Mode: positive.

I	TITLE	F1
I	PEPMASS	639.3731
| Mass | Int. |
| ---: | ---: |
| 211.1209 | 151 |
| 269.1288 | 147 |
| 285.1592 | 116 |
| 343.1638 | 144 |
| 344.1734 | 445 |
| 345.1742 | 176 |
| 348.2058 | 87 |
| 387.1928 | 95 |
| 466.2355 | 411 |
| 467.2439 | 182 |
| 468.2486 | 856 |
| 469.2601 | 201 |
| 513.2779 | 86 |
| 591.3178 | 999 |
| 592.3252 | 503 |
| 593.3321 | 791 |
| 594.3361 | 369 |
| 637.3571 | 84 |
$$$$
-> C35H51N4O7+; most likely C35H50N4O7 as [M+H]+. No structure assigned. (p = 0.75). RT 180 s.
Annotated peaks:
  m/z 593.3321 C33H45N4O6+ (C2H6O lost)
  m/z 591.3178 C33H43N4O6+ (C2H8O lost)
  m/z 468.2486 C26H34N3O5+
  m/z 467.2439 C28H35O6+
  m/z 466.2355 C28H34O6+•
  m/z 387.1928 C26H27O3+
  m/z 348.2058 C22H26N3O+
  m/z 344.1734 C22H22N3O+
  m/z 343.1638 C19H23N2O4+
  m/z 285.1592 C17H21N2O2+
  m/z 269.1288 C16H17N2O2+
  m/z 211.1209 C14H15N2+

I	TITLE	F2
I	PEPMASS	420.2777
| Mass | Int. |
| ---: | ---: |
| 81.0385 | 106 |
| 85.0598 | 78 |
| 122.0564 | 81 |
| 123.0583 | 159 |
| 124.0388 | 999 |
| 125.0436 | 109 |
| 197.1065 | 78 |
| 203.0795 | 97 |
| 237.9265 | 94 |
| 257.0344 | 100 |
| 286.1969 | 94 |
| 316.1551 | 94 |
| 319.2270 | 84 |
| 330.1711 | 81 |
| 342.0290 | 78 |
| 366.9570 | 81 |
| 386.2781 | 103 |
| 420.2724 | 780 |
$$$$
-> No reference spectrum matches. No formula scored well. RT 189 s.

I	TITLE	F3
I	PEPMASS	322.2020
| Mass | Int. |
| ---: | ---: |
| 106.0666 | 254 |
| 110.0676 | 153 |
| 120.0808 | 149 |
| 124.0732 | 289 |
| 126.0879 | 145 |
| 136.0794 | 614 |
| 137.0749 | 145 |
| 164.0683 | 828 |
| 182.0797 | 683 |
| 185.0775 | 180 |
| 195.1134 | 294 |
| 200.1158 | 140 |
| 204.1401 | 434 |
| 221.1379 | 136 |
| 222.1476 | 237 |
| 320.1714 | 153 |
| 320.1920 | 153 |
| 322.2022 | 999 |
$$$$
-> Tentative composition C18H28NO4+. Some main peaks are unassigned, so the spectrum may be mixed. RT 152 s.

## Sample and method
Sample origin: Homo sapiens
Mass spectrometer: maXis
Clinical group: healthy
Method: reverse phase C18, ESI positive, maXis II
Material: feces
Extract: methanol-water (1:1)
Title: twin study
Tags: fecal, NAFLD, twins
Repository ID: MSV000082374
